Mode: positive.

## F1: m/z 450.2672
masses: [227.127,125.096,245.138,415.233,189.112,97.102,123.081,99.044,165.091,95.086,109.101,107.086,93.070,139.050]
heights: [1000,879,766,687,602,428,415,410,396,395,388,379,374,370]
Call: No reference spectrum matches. No confident formula. By mass alone: 125.096 C8H13O+, 109.101 C8H13+, 99.044 C5H7O2+, 97.102 C7H13+, 95.086 C7H11+. Elutes at 4.1 min.

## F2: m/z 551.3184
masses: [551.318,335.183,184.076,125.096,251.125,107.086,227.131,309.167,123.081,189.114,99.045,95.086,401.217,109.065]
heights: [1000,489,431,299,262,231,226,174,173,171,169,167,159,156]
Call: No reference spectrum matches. No confident formula. By mass alone: 125.096 C8H13O+, 109.065 C7H9O+, 107.086 C8H11+, 99.045 C5H7O2+, 95.086 C7H11+. Elutes at 4.1 min.

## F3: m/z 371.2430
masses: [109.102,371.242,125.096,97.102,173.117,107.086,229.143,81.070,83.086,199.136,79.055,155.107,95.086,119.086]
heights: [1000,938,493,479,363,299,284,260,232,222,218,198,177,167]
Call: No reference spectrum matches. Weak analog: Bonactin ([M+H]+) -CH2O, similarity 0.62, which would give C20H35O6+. Formula candidates: C20H35O6+ (85% of fragment height). If right, neutral C20H34O6, [M+H]+. By mass alone: 173.117 C9H17O3+, 125.096 C8H13O+, 109.102 C8H13+, 107.086 C8H11+, 97.102 C7H13+. Elutes at 4.1 min.

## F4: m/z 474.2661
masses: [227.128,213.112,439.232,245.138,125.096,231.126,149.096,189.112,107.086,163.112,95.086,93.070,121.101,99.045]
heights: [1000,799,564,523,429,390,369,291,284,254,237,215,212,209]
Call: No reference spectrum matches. No confident formula. By mass alone: 163.112 C11H15O+, 149.096 C10H13O+, 125.096 C8H13O+, 107.086 C8H11+, 95.086 C7H11+. Elutes at 4.2 min.

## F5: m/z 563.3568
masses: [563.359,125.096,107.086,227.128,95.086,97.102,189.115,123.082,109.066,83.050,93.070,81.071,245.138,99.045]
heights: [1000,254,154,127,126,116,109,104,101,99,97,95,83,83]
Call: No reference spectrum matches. No confident formula. By mass alone: 125.096 C8H13O+, 107.086 C8H11+, 97.102 C7H13+, 95.086 C7H11+, 83.050 C5H7O+. Elutes at 4.2 min.

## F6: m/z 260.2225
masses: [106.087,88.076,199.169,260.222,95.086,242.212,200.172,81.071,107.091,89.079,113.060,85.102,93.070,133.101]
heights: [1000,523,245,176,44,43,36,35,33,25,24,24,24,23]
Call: [M+H]+ of C14H29NO3, probably N,N-bis(2-hydroxyethyl)decanamide, CCCCCCCCCC(=O)N(CCO)CCO. Confidence 0.77. Elutes at 4.2 min.
Possible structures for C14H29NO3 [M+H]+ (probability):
  0.77 N,N-bis(2-hydroxyethyl)decanamide, CCCCCCCCCC(=O)N(CCO)CCO
  0.23 not listed

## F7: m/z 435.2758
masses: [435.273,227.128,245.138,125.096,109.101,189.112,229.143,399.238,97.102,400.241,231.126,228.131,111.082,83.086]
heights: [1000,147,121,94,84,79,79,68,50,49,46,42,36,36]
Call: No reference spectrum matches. Formula candidates: C25H39O6+ (73% of fragment height). By mass alone: 125.096 C8H13O+, 109.101 C8H13+, 97.102 C7H13+, 83.086 C6H11+. Elutes at 4.2 min.

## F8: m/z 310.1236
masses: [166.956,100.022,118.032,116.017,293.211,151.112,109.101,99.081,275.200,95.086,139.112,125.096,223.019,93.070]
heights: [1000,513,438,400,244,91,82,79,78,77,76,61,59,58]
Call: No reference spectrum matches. No confident formula. By mass alone: 151.112 C10H15O+, 139.112 C9H15O+, 109.101 C8H13+, 99.081 C6H11O+, 95.086 C7H11+. Elutes at 4.2 min.

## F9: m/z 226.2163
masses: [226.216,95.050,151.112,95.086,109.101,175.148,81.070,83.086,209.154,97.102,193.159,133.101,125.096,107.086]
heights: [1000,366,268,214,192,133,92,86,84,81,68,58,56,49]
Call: Best ion formula, uncertain: C14H28NO+. This spectrum alone may not be enough to confirm it. Confidence 0.78. Elutes at 4.2 min.

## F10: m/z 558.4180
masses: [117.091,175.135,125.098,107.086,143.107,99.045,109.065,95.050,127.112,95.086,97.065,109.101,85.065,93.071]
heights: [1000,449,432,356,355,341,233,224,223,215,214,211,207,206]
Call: Best ion formula, uncertain: C27H60NO10+. A better scan would help confirm this. Confidence 0.54. Elutes at 4.2 min.

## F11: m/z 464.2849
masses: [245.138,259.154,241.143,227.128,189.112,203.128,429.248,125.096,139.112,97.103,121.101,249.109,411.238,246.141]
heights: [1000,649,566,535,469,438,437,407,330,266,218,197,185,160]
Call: Best ion formula, uncertain: C22H42NO9+. Elutes at 4.2 min.

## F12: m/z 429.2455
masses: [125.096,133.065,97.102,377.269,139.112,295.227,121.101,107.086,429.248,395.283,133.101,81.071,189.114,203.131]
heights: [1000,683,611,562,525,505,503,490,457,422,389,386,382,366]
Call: Ion formula C22H37O8+; adduct and structure open. A better scan would help confirm this. Confidence 0.95. Elutes at 4.2 min.

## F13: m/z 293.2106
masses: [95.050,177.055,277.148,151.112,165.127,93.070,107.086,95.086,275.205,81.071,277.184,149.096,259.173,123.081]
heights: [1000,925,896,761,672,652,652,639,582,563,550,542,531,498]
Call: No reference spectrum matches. No confident formula. By mass alone: 165.127 C11H17O+, 151.112 C10H15O+, 107.086 C8H11+, 95.050 C6H7O+, 93.070 C7H9+. Elutes at 4.2 min.

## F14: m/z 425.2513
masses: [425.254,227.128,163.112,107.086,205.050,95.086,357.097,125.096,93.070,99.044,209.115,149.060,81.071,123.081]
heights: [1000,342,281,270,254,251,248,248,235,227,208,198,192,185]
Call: Best ion formula, uncertain: C23H37O7+. This ion alone may not settle the call. Confidence 0.64. Elutes at 4.2 min.

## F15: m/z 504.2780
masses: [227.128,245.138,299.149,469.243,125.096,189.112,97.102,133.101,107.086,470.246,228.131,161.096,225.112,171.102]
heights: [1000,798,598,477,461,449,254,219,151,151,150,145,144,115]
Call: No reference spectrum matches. Formula candidates: C24H42NO10+ (89% of fragment height). Losses from the precursor: H2O + NH3 to 469.243. By mass alone: 171.102 C9H15O3+, 133.101 C10H13+, 125.096 C8H13O+, 107.086 C8H11+, 97.102 C7H13+. Elutes at 4.2 min.

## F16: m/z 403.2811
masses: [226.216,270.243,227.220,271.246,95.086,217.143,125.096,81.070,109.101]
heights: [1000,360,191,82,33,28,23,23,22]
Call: Best ion formula, uncertain: C20H39N2O6+. Confidence 0.67. Elutes at 4.2 min.
Possible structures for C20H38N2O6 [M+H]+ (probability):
  0.28 CCCCCCCCCCCC(=O)N(CCO)CCN(CC(=O)O)CC(=O)O
  0.10 CCCCCCCCCCCC(=O)NCCN(CCOCC(=O)O)CC(=O)O
  0.62 not listed

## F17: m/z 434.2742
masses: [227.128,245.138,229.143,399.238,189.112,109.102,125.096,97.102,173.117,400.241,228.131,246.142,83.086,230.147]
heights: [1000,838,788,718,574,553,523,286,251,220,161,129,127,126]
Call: Ion C21H40NO8+, likely [M+NH4]+ of C21H36O8; structure open. Confidence 0.99. Elutes at 4.2 min.

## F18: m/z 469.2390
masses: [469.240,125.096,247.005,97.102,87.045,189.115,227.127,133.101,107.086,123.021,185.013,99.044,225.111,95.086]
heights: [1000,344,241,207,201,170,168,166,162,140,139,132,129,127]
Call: Best ion formula, uncertain: C22H38NaO9+. Elutes at 4.2 min.

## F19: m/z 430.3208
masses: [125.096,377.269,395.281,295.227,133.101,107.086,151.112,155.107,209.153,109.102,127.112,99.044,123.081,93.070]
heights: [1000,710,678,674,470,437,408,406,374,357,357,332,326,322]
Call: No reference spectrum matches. No confident formula. By mass alone: 155.107 C9H15O2+, 151.112 C10H15O+, 133.101 C10H13+, 125.096 C8H13O+, 107.086 C8H11+. Elutes at 4.2 min.

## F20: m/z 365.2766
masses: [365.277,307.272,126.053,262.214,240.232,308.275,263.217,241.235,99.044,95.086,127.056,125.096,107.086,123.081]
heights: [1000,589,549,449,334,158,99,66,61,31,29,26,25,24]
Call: [M+Na]+ of C19H38N2O3; probably Lauramidopropyl betaine, CCCCCCCCCCCC(=O)NCCC[N+](C)(C)CC(=O)[O-] or a near isomer. Confidence 0.84. Elutes at 4.3 min.
Possible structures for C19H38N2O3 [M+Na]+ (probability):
  0.84 Lauramidopropyl betaine, CCCCCCCCCCCC(=O)NCCC[N+](C)(C)CC(=O)[O-]
  0.16 not listed

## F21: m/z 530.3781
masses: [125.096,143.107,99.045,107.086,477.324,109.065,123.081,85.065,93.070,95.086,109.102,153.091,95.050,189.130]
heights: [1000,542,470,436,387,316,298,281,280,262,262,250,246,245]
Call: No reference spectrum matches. No confident formula. By mass alone: 143.107 C8H15O2+, 125.096 C8H13O+, 109.065 C7H9O+, 107.086 C8H11+, 99.045 C5H7O2+. Elutes at 4.3 min.

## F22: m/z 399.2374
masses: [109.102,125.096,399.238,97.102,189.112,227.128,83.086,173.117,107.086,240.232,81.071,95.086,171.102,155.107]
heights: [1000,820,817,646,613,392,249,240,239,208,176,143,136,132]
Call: Ion C21H35O7+, likely [M+H]+ of C21H34O7; structure open. Confidence 0.72. Elutes at 4.3 min.

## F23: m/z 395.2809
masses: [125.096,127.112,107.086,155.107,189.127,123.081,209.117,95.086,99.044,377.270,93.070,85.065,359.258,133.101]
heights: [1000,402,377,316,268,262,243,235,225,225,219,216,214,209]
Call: Best ion formula, uncertain: C23H39O5+. A better scan would help confirm this. Confidence 0.86. Elutes at 4.3 min.

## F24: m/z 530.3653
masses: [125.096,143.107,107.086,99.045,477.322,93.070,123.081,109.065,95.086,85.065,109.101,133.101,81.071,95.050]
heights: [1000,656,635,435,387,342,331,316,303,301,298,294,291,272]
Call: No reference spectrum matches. No confident formula. By mass alone: 143.107 C8H15O2+, 125.096 C8H13O+, 107.086 C8H11+, 99.045 C5H7O2+, 93.070 C7H9+. Elutes at 4.3 min.

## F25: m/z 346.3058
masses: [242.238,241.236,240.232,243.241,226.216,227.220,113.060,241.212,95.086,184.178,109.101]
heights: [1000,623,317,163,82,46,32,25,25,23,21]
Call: Best ion formula, uncertain: C18H40N3O3+. This ion alone may not settle the call. Elutes at 4.3 min.

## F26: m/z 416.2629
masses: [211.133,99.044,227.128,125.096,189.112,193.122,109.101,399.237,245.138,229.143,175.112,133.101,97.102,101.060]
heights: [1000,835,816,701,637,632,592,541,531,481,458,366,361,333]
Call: Best ion formula, uncertain: C21H38NO7+. Confidence 0.88. Elutes at 4.3 min.

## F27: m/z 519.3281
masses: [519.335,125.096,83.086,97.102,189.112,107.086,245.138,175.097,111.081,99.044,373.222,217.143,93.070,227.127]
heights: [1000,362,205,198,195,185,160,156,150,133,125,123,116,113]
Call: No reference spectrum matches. Formula candidates: C25H47N2O9+ (96% of fragment height). By mass alone: 125.096 C8H13O+, 111.081 C7H11O+, 107.086 C8H11+, 97.102 C7H13+, 83.086 C6H11+. Elutes at 4.3 min.

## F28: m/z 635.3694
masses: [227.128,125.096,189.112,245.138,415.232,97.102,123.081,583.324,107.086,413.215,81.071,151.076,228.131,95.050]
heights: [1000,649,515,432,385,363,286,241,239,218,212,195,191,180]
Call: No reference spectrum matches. No confident formula. By mass alone: 151.076 C9H11O2+, 125.096 C8H13O+, 107.086 C8H11+, 97.102 C7H13+, 81.071 C6H9+. Elutes at 4.3 min.

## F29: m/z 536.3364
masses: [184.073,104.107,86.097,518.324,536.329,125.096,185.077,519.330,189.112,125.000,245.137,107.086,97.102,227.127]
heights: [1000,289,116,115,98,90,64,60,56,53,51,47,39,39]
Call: A weak lead: LPC 18:2;O, C26H50NO8P, [M+H]+. Confidence 0.80. Elutes at 4.3 min.

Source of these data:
Organism: Homo sapiens
MS platform: Q Exactive
Preparation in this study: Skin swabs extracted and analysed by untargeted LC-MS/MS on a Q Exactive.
Material: skin swab
Dataset: MS Person Group 2
